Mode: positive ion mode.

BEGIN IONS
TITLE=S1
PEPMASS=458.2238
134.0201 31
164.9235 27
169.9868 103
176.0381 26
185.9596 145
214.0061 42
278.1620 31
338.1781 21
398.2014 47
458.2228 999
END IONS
Mass differences fit C2H4O2 to 398.2014. It comes off at 0.2 min.

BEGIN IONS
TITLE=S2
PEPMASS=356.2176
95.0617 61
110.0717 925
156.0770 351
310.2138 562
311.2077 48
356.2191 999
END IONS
Ion C17H30N3O5+, likely [M+H]+ of C17H29N3O5; structure open. Class: Carboxylic acids and derivatives. A better scan would help confirm this. It comes off at 2.3 min.
Fragment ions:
110.0717 = C5H8N3+
156.0770 = C6H10N3O2+
356.2191 = C17H30N3O5+ (precursor)

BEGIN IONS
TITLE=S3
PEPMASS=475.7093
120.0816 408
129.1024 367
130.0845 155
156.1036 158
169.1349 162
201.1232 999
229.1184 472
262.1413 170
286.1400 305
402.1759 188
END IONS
By mass alone: 129.1024 C6H13N2O+. It comes off at 2.6 min.

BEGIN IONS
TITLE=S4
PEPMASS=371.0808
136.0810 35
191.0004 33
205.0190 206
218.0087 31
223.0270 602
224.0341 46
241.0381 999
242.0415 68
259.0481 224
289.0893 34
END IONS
Likely metal adduct ion. It comes off at 2.6 min.

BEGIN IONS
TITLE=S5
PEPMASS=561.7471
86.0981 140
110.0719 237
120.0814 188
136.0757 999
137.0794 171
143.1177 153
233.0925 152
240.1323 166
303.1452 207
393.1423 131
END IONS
By mass alone: 143.1177 C7H15N2O+, 136.0757 C8H10NO+. Possible markers: 136.0757 (tyrosine immonium). It comes off at 3.0 min.

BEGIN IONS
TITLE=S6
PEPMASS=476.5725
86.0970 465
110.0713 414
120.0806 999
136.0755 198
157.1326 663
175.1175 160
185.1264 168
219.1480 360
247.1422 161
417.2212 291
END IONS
By mass alone: 136.0755 C8H10NO+, 120.0806 C8H10N+, 110.0713 C5H8N3+, 86.0970 C5H12N+. Possible markers: 136.0755 (tyrosine immonium), 120.0806 (phenylalanine immonium), 110.0713 (histidine immonium). It comes off at 3.1 min.

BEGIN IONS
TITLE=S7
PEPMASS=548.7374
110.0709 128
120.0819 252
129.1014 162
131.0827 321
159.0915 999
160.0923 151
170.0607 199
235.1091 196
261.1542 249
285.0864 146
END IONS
By mass alone: 159.0915 C10H11N2+, 110.0709 C5H8N3+. Possible markers: 159.0915 (tryptophan immonium). It comes off at 3.1 min.

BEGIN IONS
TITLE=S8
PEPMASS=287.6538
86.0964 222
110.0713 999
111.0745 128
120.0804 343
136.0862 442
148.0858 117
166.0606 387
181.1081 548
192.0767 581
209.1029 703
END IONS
By mass alone: 86.0964 C5H12N+. Possible markers: 86.0964 (leucine or isoleucine immonium). It comes off at 3.1 min.

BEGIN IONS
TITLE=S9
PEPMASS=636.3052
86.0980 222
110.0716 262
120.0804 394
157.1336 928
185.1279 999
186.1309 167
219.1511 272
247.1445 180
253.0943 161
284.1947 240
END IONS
By mass alone: 157.1336 C8H17N2O+, 120.0804 C8H10N+, 110.0716 C5H8N3+. Possible markers: 120.0804 (phenylalanine immonium), 110.0716 (histidine immonium). It comes off at 3.2 min.

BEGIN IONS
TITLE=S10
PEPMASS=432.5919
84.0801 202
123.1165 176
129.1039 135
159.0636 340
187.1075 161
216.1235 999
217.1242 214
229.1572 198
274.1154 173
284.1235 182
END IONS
By mass alone: 123.1165 C9H15+. It comes off at 3.4 min.

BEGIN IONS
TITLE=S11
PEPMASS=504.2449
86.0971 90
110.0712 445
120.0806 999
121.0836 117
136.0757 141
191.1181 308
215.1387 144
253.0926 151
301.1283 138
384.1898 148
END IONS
Best ion formula, uncertain: C24H34N5O7+. The call may need more than this one scan. It comes off at 3.6 min.
Fragment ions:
86.0971 = C5H12N+
110.0712 = C5H8N3+
120.0806 = C8H10N+
136.0757 = C8H10NO+
191.1181 = C11H15N2O+
215.1387 = C10H19N2O3+
253.0926 = C10H13N4O4+
384.1898 = C18H28N2O7+•

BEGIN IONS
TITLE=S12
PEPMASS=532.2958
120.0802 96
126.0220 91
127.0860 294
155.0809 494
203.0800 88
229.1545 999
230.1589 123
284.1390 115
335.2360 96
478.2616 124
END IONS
Ion formula C26H46NO8S+; adduct and structure open. A better scan would help confirm this. Some main peaks are unassigned, so the spectrum may be mixed. It comes off at 3.7 min.

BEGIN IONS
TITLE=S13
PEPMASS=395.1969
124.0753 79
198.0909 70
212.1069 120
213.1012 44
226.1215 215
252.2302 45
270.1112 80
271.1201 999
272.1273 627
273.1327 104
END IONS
Best ion formula, uncertain: C23H27N2O4+. It comes off at 3.9 min.
Fragment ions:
124.0753 = C7H10NO+
198.0909 = C13H12NO+
212.1069 = C14H14NO+
213.1012 = C13H13N2O+
271.1201 = C16H17NO3+•
272.1273 = C16H18NO3+

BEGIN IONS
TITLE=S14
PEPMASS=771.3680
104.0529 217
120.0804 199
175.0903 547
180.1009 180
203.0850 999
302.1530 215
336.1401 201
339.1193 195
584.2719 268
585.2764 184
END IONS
Best ion formula, uncertain: C36H51N8O11+. It comes off at 4.3 min.
Fragment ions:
120.0804 = C8H10N+
203.0850 = C16H11+
302.1530 = C21H20NO+
584.2719 = C29H38N5O8+

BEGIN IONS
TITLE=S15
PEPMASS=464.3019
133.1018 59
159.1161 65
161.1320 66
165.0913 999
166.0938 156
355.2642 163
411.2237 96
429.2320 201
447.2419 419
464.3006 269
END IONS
By mass alone: 165.0913 C10H13O2+, 161.1320 C12H17+, 159.1161 C12H15+, 133.1018 C10H13+. It comes off at 4.8 min.

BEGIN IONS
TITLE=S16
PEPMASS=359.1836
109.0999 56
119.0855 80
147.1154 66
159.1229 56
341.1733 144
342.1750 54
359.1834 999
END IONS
Ion formula C19H28NaO5+; adduct and structure open. It comes off at 5.2 min.

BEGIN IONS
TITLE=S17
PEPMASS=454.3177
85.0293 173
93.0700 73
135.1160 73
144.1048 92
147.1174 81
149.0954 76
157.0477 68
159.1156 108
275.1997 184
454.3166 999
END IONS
By mass alone: 147.1174 C11H15+, 93.0700 C7H9+. It comes off at 5.3 min.

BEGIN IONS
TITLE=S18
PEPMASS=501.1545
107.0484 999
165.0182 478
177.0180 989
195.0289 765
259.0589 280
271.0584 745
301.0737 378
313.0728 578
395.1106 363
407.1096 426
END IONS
Ion C29H25O8+, likely [M+H]+ of C29H24O8; structure open. It comes off at 5.5 min.

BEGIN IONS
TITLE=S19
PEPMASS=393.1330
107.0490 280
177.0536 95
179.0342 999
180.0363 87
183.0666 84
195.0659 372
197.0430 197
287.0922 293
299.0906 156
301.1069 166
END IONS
Tentatively methylphelligrin A, COc1cc2c(c(O)c1Cc1ccccc1O)C(=O)CC(c1ccc(O)cc1)O2 or a related isomer (C23H20O6, [M+H]+). Class: Diarylheptanoids. It comes off at 5.8 min.
Fragment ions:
107.0490 = C7H7O+
177.0536 = C10H9O3+
179.0342 = C9H7O4+
195.0659 = C10H11O4+
287.0922 = C16H15O5+
299.0906 = C17H15O5+
301.1069 = C17H17O5+
Chance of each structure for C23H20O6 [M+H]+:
17% COc1cc(O)c(Cc2ccccc2O)c(O)c1C(=O)C=Cc1ccc(O)cc1
14% methylphelligrin A, COc1cc2c(c(O)c1Cc1ccccc1O)C(=O)CC(c1ccc(O)cc1)O2
11% Methylphelligrin B, COc1cc(O)c2c(c1Cc1ccccc1O)OC(c1ccc(O)cc1)CC2=O
10% COc1cc(O)c(Cc2ccccc2O)c2c1C(=O)CC(c1ccc(O)cc1)O2 (in silico)
48% none of these

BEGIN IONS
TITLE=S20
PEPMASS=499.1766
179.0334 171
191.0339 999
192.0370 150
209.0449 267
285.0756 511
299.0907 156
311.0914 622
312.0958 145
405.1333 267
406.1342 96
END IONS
Unknown. It comes off at 5.9 min.

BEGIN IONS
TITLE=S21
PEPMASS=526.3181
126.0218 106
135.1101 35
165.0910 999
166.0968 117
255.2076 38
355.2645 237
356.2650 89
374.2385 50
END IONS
Ion C28H48NO6S+, likely [M+H]+ of C28H47NO6S; structure open. Class: Prenol lipids. It comes off at 6.3 min.
Fragment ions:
126.0218 = C2H8NO3S+
165.0910 = C10H13O2+
Chance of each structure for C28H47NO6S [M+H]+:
17% Cc1c(C)c2c(c(C)c1O)CCC(C)(CCCC(C)CCCC(C)CCC(=O)NCCS(=O)(=O)O)O2 (in silico)
83% none of these

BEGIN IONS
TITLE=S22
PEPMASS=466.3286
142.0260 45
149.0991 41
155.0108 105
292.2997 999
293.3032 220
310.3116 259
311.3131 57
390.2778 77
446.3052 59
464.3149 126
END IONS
Probably LPE O-18:1, C23H48NO6P, as [M+H]+. It comes off at 6.8 min.
Fragment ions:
142.0260 = C2H9NO4P+
155.0108 = C3H8O5P+
292.2997 = C20H38N+
310.3116 = C20H40NO+
390.2778 = C20H41NO4P+

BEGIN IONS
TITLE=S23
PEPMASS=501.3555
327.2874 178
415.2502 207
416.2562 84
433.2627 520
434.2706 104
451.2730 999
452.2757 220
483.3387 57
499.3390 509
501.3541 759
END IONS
Best ion formula, uncertain: C29H50NaO5+. This ion alone may not settle the call. Some main peaks are unassigned, so the spectrum may be mixed. It comes off at 6.9 min.

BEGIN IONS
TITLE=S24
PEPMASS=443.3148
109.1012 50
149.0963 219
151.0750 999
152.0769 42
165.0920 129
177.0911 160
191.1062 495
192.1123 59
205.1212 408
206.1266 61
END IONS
Tentatively CC(=CCCC1(C)CCc2c(C)c(O)cc(C)c2O1)CCC=C(C)CCCC(C)C(=O)O or a related isomer (C28H42O4, [M+H]+). Class: Prenol lipids. It comes off at 7.8 min.
Fragment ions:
109.1012 = C8H13+
149.0963 = C10H13O+
151.0750 = C9H11O2+
177.0911 = C11H13O2+
191.1062 = C12H15O2+
Chance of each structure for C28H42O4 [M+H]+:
8% CC(=CCCC1(C)CCc2c(C)c(O)cc(C)c2O1)CCC=C(C)CCCC(C)C(=O)O
8% COc1cc(C)c2c(c1)CCC(C)(CCC=C(C)CCC=C(C)CCCC(C)C(=O)O)O2
7% CC(=CCCC1(C)CCc2cc(O)c(C)c(C)c2O1)CCC=C(C)CCCC(C)C(=O)O (in silico)
4% COC(=O)C(C)CCCC(C)=CCCC(C)=CCCC1(C)CCc2cc(O)cc(C)c2O1
73% none of these

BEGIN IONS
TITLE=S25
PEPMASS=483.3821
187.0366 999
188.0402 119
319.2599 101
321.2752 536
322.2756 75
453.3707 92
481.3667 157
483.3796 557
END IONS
Best ion formula, uncertain: C30H52NaO3+. A better scan would help confirm this. It comes off at 8.1 min.
Fragment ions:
187.0366 = C9H8NaO3+
319.2599 = C19H36NaO2+
321.2752 = C19H38NaO2+
453.3707 = C29H50NaO2+
483.3796 = C30H52NaO3+ (precursor)

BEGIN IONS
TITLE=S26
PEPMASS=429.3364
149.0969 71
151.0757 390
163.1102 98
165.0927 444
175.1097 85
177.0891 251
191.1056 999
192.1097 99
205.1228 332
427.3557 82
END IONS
Ion formula C28H45O3+; adduct and structure open. Class: Prenol lipids. A better scan would help confirm this. It comes off at 8.4 min.
Fragment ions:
149.0969 = C10H13O+
151.0757 = C9H11O2+
191.1056 = C12H15O2+
205.1228 = C13H17O2+
Chance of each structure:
13% 13'-Carboxy-gamma-tocopherol, Cc1c(O)cc2c(c1C)OC(C)(CCCC(C)CCCC(C)CCCC(C)C(=O)O)CC2 as [M+H-H2O]+
4% CC(C)=CCCC(C)=CCCC(C)=CCCC(C)(O)CCc1cc(O)c(C)c(C)c1O as [M+H]+
4% CC(C)=CCCC(C)=CCCC(C)=CCCC(C)(O)CCc1c(C)c(O)cc(C)c1O as [M+H]+
79% none of these

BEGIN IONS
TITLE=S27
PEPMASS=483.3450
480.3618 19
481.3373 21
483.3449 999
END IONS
Best ion formula, uncertain: C29H48NaO4+. This ion alone may not settle the call. It comes off at 8.6 min.

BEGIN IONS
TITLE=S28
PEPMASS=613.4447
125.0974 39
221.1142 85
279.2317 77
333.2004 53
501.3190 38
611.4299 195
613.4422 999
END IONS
Best ion formula, uncertain: C36H62NaO6+. It comes off at 8.6 min.

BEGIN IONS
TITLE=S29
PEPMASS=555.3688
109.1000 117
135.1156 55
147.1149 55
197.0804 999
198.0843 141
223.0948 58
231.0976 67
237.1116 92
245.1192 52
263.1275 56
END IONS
Ion formula C34H51O6+; adduct and structure open. A better scan would help confirm this. It comes off at 8.8 min.
Fragment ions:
197.0804 = C10H13O4+
237.1116 = C13H17O4+
263.1275 = C15H19O4+

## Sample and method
Species: Mus musculus
Acquired on: impact
Method: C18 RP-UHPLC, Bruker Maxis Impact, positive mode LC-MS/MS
